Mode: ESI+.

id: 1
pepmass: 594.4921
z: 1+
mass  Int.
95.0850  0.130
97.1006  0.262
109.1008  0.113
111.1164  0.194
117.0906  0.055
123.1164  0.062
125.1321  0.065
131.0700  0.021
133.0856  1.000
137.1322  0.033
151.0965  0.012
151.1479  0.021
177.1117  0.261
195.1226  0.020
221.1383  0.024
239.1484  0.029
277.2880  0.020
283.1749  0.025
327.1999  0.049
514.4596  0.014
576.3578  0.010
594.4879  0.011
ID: Tentatively CCCCCCCCC=CCCCCCCCCOCCOCCOCCOCCOCCOCCOCCO or a related isomer (C32H64O8, [M+NH4]+). (p = 0.58). tR 11.1 min.
Ranked candidates for C32H64O8 [M+NH4]+: CCCCCCCCC=CCCCCCCCCOCCOCCOCCOCCOCCOCCOCCO: 58%; other: 42%
Peak assignments: m/z 95.0850 C7H11+; m/z 97.1006 C7H13+; m/z 109.1008 C8H13+; m/z 111.1164 C8H15+; m/z 117.0906 C6H13O2+; m/z 123.1164 C9H15+; m/z 125.1321 C9H17+; m/z 327.1999 C14H31O8+; m/z 594.4879 C32H68NO8+ precursor

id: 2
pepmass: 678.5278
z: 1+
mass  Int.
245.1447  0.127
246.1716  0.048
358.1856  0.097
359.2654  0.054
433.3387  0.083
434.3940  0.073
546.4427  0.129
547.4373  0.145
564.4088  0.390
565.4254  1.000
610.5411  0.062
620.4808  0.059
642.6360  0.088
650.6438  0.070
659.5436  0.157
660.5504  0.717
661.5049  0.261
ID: Reads as inorganic or metal-containing ion. This scan alone may not settle the call. (p = 0.78). tR 11.1 min.

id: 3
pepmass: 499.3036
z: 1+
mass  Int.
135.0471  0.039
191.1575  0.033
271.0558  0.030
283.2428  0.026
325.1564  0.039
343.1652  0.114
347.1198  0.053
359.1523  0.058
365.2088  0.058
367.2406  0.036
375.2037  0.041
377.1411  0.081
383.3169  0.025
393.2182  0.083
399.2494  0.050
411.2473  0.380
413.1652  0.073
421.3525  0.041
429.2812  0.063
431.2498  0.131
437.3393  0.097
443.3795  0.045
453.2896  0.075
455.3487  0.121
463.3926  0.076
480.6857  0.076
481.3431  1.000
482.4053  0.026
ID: Ion formula C30H43O6+; adduct and structure open. This scan alone may not settle the call. Much of the strong signal is not assigned to this ion. tR 11.1 min.

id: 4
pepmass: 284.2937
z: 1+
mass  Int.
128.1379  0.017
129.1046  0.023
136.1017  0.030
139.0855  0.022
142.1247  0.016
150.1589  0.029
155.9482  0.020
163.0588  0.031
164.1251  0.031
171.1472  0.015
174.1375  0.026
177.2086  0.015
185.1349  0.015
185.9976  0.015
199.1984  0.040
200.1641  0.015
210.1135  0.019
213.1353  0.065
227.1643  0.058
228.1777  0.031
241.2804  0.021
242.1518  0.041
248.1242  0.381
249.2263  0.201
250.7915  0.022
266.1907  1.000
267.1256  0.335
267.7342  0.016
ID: Ion formula probably C18H38NO+. Much of the strong signal is not assigned to this ion. tR 11.1 min.

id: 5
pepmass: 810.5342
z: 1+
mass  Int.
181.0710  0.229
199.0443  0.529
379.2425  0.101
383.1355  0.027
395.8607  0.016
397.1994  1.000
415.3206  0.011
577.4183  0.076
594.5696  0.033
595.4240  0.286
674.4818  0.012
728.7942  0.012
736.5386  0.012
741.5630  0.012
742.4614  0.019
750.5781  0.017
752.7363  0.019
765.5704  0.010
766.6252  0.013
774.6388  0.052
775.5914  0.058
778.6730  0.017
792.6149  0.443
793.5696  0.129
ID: Tentatively CCC1CC2CCC(O2)C(C)C(=O)OC(C(C)C)CC2CCC(O2)C(C)C(=O)OC(CC)CC2CCC(O2)C(C)C(=O)OC(C)CC2CCC(O2)C(C)C(=O)O1 or a related isomer (C44H72O12, [M+NH4]+). This scan alone may not settle the call. (p = 0.52). tR 11.2 min.
Ranked candidates for C44H72O12 [M+NH4]+: Tetranactin, CCC1CC2CCC(O2)C(C)C(=O)OC(CC)CC2CCC(O2)C(C)C(=O)OC(CC)CC2CCC(O2)C(C)C(=O)OC(CC)CC2CCC(O2)C(C)C(=O)O1: 30%; CCC1CC2CCC(O2)C(C)C(=O)OC(C(C)C)CC2CCC(O2)C(C)C(=O)OC(CC)CC2CCC(O2)C(C)C(=O)OC(C)CC2CCC(O2)C(C)C(=O)O1: 13%; CCC1CC2CCC(O2)C(C)C(=O)OC(C)CC2CCC(O2)C(C)C(=O)OC(C(C)C)CC2CCC(O2)C(C)C(=O)OC(CC)CC2CCC(O2)C(C)C(=O)O1: 9%; other: 48%
Peak assignments: m/z 181.0710 C6H13O6+; m/z 199.0443 C5H11O8+; m/z 379.2425 C29H31+; m/z 397.1994 C24H29O5+

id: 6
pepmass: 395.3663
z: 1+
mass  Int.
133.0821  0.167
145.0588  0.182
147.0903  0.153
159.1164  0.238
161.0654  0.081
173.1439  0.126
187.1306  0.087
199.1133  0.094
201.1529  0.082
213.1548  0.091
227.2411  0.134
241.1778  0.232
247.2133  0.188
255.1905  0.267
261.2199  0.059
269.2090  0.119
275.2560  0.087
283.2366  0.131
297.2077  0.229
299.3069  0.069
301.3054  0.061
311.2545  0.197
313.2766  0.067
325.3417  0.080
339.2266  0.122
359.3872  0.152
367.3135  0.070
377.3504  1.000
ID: Ion formula probably C29H47+. This scan alone may not settle the call. Much of the strong signal is not assigned to this ion. tR 11.2 min.

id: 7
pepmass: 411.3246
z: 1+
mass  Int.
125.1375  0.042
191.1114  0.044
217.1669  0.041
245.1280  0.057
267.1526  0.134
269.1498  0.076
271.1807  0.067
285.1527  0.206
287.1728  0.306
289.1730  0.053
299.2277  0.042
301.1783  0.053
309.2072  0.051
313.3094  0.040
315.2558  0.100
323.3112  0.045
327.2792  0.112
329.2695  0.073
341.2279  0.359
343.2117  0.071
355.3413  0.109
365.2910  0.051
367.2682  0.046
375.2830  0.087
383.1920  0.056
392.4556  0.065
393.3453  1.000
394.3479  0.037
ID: Ion formula probably C28H43O2+. This scan alone may not settle the call. Much of the strong signal is not assigned to this ion. tR 11.2 min.

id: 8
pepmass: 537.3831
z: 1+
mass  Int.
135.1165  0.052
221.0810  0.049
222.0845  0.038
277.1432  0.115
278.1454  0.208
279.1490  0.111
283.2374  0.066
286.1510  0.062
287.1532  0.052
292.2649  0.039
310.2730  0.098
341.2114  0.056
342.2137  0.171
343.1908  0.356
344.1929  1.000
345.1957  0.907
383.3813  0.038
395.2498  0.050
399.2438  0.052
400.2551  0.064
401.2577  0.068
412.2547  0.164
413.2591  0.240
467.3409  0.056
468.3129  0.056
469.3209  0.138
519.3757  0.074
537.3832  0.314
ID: Ion formula probably C35H51O4+. What was isolated is the M+2 isotope of that ion. tR 11.2 min.

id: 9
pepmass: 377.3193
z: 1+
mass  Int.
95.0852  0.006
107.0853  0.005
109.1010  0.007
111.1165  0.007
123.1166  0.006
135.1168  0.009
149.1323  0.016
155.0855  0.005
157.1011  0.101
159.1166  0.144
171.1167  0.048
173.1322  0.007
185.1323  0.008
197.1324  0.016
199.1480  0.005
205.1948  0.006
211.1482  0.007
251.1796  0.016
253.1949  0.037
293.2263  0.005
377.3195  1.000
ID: Ion formula probably C28H41+. (p = 0.75). tR 11.2 min.
Peak assignments: m/z 109.1010 C8H13+; m/z 111.1165 C8H15+; m/z 123.1166 C9H15+; m/z 135.1168 C10H15+; m/z 149.1323 C11H17+; m/z 157.1011 C12H13+; m/z 159.1166 C12H15+; m/z 171.1167 C13H15+; m/z 173.1322 C13H17+; m/z 185.1323 C14H17+; m/z 197.1324 C15H17+; m/z 211.1482 C16H19+; m/z 251.1796 C19H23+; m/z 253.1949 C19H25+; m/z 377.3195 C28H41+ precursor

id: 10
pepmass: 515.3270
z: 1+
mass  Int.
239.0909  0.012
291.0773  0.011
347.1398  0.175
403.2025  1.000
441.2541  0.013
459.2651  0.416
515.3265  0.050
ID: C31H48O4P+; most likely C31H47O4P as [M+H]+. No structure assigned. (p = 0.85). tR 11.3 min.
Peak assignments: m/z 347.1398 C19H24O4P+; m/z 403.2025 C23H32O4P+; m/z 459.2651 C27H40O4P+ (C4H8 lost); m/z 515.3265 C31H48O4P+ precursor

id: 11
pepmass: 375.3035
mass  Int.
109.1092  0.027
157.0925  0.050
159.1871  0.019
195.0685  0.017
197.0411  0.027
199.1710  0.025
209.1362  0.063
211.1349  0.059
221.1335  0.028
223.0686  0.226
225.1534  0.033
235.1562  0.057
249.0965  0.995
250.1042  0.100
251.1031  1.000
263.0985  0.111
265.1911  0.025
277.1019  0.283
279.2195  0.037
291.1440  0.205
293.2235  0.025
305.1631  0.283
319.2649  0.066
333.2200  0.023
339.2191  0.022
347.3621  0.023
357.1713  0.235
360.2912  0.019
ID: Ion formula C28H39+; adduct and structure open. This scan alone may not settle the call. Much of the strong signal is not assigned to this ion. tR 11.3 min.

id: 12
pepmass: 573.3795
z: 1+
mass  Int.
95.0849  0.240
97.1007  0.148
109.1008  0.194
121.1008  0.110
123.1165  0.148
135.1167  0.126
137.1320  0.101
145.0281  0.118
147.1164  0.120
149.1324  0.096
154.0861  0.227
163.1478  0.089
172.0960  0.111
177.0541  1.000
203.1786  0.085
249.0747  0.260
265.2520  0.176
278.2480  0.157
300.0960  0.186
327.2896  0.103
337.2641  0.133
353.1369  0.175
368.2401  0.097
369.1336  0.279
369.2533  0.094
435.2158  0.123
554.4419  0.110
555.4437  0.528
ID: Low-mass fragments fit 163.1478 C12H19+, 154.0861 C8H12NO2+, 149.1324 C11H17+, 147.1164 C11H15+, 137.1320 C10H17+, 135.1167 C10H15+, 123.1165 C9H15+, 121.1008 C9H13+, 109.1008 C8H13+, 97.1007 C7H13+, 95.0849 C7H11+. No formula scored well. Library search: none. tR 11.3 min.

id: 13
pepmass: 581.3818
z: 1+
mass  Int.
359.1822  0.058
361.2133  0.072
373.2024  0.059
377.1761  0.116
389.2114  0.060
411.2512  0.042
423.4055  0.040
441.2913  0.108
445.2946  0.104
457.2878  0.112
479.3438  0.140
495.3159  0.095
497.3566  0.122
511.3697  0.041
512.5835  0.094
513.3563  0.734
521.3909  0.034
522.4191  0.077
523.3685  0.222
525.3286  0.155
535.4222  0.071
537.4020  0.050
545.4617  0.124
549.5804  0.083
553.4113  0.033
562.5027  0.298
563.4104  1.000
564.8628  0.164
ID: Ion formula probably C36H53O6+. This scan alone may not settle the call. Much of the strong signal is not assigned to this ion. tR 11.3 min.

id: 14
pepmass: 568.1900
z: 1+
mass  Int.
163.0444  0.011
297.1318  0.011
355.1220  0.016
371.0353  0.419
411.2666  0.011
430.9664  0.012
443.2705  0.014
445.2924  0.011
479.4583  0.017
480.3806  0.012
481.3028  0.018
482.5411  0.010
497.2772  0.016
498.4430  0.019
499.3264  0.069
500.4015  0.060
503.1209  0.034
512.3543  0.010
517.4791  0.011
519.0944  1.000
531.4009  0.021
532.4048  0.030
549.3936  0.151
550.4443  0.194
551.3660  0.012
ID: Reads as siloxane background ion. This scan alone may not settle the call. (p = 0.93). tR 11.4 min.

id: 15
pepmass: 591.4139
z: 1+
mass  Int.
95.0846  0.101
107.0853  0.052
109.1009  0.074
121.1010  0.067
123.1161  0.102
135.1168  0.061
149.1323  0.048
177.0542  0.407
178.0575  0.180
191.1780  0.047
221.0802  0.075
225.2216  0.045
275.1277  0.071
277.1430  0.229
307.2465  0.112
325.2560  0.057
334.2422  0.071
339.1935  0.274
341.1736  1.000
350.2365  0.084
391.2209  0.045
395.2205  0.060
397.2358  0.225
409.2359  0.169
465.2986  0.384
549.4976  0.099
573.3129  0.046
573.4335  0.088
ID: Low-mass fragments fit 135.1168 C10H15+, 123.1161 C9H15+, 121.1010 C9H13+, 109.1009 C8H13+, 107.0853 C8H11+, 95.0846 C7H11+. No formula scored well. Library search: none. tR 11.4 min.

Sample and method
Source given for the study: soil microbial community
MS platform: LTQ Orbitrap Velos Pro
Sample: method: LC-MS/MS positive mode, reversed-phase lipidomics; material: arid grassland soil; time: 0 min after wet-up; treatment: dry soil, no rewetting
Title: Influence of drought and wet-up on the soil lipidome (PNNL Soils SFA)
Tags: soil lipidomics, drought, wet-up
